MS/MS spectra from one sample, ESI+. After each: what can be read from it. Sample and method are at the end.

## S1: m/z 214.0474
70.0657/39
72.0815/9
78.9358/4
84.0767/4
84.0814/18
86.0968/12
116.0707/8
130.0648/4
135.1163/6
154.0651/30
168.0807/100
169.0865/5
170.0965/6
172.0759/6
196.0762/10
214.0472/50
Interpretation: Best ion formula, uncertain: C10H9NNaO3+. This ion alone may not settle the call. Some main peaks are unassigned, so the spectrum may be mixed. Retention time: 135 s.

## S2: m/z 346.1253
70.0657/35 C4H8N+
72.0814/24 C4H10N+
84.0813/76 C5H10N+
86.0969/24 C5H12N+
87.0268/28
97.0653/14 C6H9O+
110.0717/23
116.0706/21 C5H10NO2+
120.0806/11 C8H10N+
125.0596/55 C7H9O2+
129.1021/7
130.0863/20 C6H12NO2+
149.0210/43 C6H6NaO3+ (C10H15NO3 lost)
156.0766/22
170.1171/11 C9H16NO2+ (C7H5NaO4 lost)
204.1045/14
219.0856/10
220.0943/100 C10H15NNaO3+ (C6H6O3 lost)
221.0954/9
300.2051/8
327.0854/10
346.1258/50 precursor
Interpretation: C16H21NNaO6+; most likely C16H21NO6 as [M+Na]+. No structure assigned. This ion alone may not settle the call. Retention time: 139 s.

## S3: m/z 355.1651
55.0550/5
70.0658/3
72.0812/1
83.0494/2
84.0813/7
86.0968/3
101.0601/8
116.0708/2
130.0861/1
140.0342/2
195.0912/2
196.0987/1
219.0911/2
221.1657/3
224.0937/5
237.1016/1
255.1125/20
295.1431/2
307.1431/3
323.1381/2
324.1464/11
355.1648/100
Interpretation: Candidate ion formulas, none certain: C20H23N2O4+ 0.76. The first would be C20H22N2O4 as [M+H]+. If C20H23N2O4+: main product ions: 255.1125 C15H15N2O2+, 219.0911 C15H11N2+, 195.0912 C13H11N2+, 140.0342 C6H6NO3+, 130.0861 C6H12NO2+, 116.0708 C5H10NO2+, 101.0601 C5H9O2+, 86.0968 C5H12N+, 84.0813 C5H10N+, 83.0494 C5H7O+, 72.0812 C4H10N+, 70.0658 C4H8N+, 55.0550 C4H7+. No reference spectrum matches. Retention time: 139 s.

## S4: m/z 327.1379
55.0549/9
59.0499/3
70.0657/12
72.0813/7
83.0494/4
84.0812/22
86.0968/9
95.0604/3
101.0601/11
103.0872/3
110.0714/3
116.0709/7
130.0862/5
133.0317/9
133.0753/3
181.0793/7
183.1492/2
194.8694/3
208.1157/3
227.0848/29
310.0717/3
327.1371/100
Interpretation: Small ions: 130.0862 C6H12NO2+, 116.0709 C5H10NO2+, 110.0714 C5H8N3+, 103.0872 C4H11N2O+, 101.0601 C5H9O2+, 95.0604 C5H7N2+, 86.0968 C5H12N+, 84.0812 C5H10N+, 83.0494 C5H7O+, 72.0813 C4H10N+, 70.0657 C4H8N+, 59.0499 C3H7O+, 55.0549 C4H7+. Commonly read as 86.0968 (leucine or isoleucine immonium), 84.0812 (lysine or pipecolate immonium), 70.0657 (proline immonium), though other structures fit. No formula scored well. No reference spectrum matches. Retention time: 132 s.

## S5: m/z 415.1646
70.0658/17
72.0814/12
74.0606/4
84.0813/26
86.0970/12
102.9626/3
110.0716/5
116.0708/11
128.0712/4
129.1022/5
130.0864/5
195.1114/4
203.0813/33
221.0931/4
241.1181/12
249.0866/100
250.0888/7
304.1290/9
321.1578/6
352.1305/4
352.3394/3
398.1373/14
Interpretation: Candidate ion formulas, none certain: C17H27N4O6S+ 0.50. If C17H27N4O6S+: assigned ions: 398.1373 C17H24N3O6S+, 304.1290 C15H18N3O4+, 249.0866 C12H13N2O4+, 241.1181 C11H17N2O4+, 203.0813 C11H11N2O2+, 130.0864 C6H12NO2+, 129.1022 C6H13N2O+, 116.0708 C5H10NO2+, 110.0716 C5H8N3+, 86.0970 C5H12N+, 84.0813 C5H10N+, 74.0606 C3H8NO+, 72.0814 C4H10N+, 70.0658 C4H8N+. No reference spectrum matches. Retention time: 136 s.

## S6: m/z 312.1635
55.0550/13 C4H7+
70.0658/7 C4H8N+
72.0813/3 C4H10N+
82.0657/3 C5H8N+
83.0498/4 C5H7O+
84.0813/14 C5H10N+
86.0968/4 C5H12N+
96.0448/3 C5H6NO+
101.0601/13 C5H9O2+
111.0554/3
112.0396/6 C5H6NO2+
130.0866/3 C6H12NO2+ (C10H14OS lost)
136.0391/42 C7H6NO2+ (C9H20OS lost)
137.0423/6
193.0970/33
194.1002/5
211.1075/33
212.1105/7
240.1020/3
293.1497/11
294.1525/4
312.1632/100 precursor
Interpretation: Best ion formula, uncertain: C16H26NO3S+. Retention time: 139 s.

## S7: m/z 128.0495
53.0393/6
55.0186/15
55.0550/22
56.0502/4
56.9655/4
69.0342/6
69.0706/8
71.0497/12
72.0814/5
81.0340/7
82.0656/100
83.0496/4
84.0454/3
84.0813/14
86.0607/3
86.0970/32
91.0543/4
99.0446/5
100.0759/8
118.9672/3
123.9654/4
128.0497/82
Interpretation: Best ion formula, uncertain: C9H6N+. This ion alone may not settle the call. Retention time: 134 s.

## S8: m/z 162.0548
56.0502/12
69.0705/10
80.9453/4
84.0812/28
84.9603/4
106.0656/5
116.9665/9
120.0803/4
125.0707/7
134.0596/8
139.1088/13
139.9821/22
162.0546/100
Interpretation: The ion is C9H8NO2+. This scan alone may not settle the call. Retention time: 133 s.

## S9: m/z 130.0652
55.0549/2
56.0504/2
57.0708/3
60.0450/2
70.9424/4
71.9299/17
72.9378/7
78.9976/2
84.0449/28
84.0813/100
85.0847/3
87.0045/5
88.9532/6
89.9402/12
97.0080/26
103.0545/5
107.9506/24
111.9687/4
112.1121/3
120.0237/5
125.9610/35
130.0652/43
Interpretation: Best ion formula, uncertain: C9H8N+. This scan alone may not settle the call. Some main peaks are unassigned, so the spectrum may be mixed. Retention time: 131 s.

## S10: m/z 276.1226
55.0550/25 C4H7+
59.0499/3
61.0111/3
70.0657/33 C4H8N+
83.0497/11 C5H7O+ (C10H11NO3 lost)
84.0446/3
84.0812/13 C5H10N+ (C10H8O4 lost)
86.0967/6 C5H12N+ (C10H6O4 lost)
101.0600/33 C5H9O2+ (C10H9NO2 lost)
124.1118/10 C8H14N+ (C7H4O4 lost)
138.0544/3
164.0700/3
175.0861/4
176.0704/89 C10H10NO2+ (C5H8O2 lost)
177.0736/5
220.0278/3
227.1388/10
228.1412/3
248.0232/3
259.1432/6
266.0338/12
276.1220/100 precursor
Interpretation: Best ion formula, uncertain: C15H18NO4+. Retention time: 137 s.

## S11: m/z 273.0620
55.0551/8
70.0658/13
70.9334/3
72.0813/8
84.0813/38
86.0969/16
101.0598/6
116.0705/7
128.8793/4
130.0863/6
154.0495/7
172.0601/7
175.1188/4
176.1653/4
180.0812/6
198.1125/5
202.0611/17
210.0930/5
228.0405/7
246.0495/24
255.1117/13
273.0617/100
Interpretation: Best ion formula, uncertain: C12H9N4O4+. This scan alone may not settle the call. Retention time: 136 s.

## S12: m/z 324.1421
55.0549/10 C4H7+
70.0658/33 C4H8N+
72.0814/15 C4H10N+
84.0813/59 C5H10N+
86.0969/22 C5H12N+
96.0448/13 C5H6NO+
101.0599/19 C5H9O2+
116.0706/17 C5H10NO2+
120.0812/9 C8H10N+
127.0392/28 C6H7O3+ (C10H15NO3 lost)
130.0862/17 C6H12NO2+ (C10H10O4 lost)
136.0755/9 C8H10NO+ (C8H12O5 lost)
161.1077/24
196.0965/100 C10H14NO3+ (C6H8O3 lost)
197.1025/10
198.1127/45 C10H16NO3+ (C6H6O3 lost)
210.0735/41
211.1049/10
212.0531/18
221.1650/22
306.1809/44
324.1441/30 precursor
Interpretation: Best ion formula, uncertain: C16H22NO6+. This scan alone may not settle the call. Retention time: 139 s.

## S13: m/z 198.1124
55.0549/7 C4H7+ (C6H9NO3 lost)
67.0547/4 C5H7+ (C5H9NO3 lost)
70.0658/5 C4H8N+ (C6H8O3 lost)
72.0813/5 C4H10N+ (C6H6O3 lost)
74.0971/3 C4H12N+ (C6H4O3 lost)
82.0657/4 C5H8N+ (C5H8O3 lost)
83.0498/3 C5H7O+ (C5H9NO2 lost)
84.0815/14 C5H10N+ (C5H6O3 lost)
86.0968/5 C5H12N+ (C5H4O3 lost)
98.0602/20 C5H8NO+ (C5H8O2 lost)
101.0600/11 C5H9O2+ (C5H7NO lost)
110.0605/5 C6H8NO+ (C4H8O2 lost)
134.0965/20 C9H12N+ (CH2O2 + H2O lost)
136.0759/12 C8H10NO+ (C2H6O2 lost)
152.0705/7 C8H10NO2+ (C2H6O lost)
152.1070/44 C9H14NO+ (CH2O2 lost)
153.0657/52
170.1177/5 C9H16NO2+ (CO lost)
180.1016/12 C10H14NO2+ (H2O lost)
181.0607/28
193.9252/3
198.1124/100 precursor
Interpretation: The ion is C10H16NO3+. Retention time: 135 s.

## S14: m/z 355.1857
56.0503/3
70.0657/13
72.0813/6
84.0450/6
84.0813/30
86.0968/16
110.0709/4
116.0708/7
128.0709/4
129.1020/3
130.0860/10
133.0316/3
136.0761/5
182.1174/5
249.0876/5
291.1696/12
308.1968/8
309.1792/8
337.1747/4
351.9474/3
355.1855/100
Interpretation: Neutral losses: CH2O2 + H2O to 291.1696. Small ions: 136.0761 C8H10NO+, 128.0709 C6H10NO2+, 116.0708 C5H10NO2+, 110.0709 C5H8N3+, 86.0968 C5H12N+, 84.0813 C5H10N+, 84.0450 C4H6NO+, 72.0813 C4H10N+, 70.0657 C4H8N+. Commonly read as 136.0761 (tyrosine immonium), 86.0968 (leucine or isoleucine immonium), 84.0813 (lysine or pipecolate immonium), though other structures fit. No formula scored well. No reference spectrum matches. Retention time: 135 s.

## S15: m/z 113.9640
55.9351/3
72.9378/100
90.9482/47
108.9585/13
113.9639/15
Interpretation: Probably not a sample metabolite as such: iron adduct ion, FeC2H4NO+. Retention time: 131 s.

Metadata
Organism: Rattus norvegicus
Acquired on: Q Exactive
Material: feces
Strain: Sprague Dawley
Latitude and longitude as deposited: 42.06 N, 87.67 W
Extract: methanol-water methanol-water (1:1)
Method: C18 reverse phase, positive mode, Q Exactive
Time: time point 1
Treatment: control diet
Project: ONR Primary - Stool and Plasma
Keywords: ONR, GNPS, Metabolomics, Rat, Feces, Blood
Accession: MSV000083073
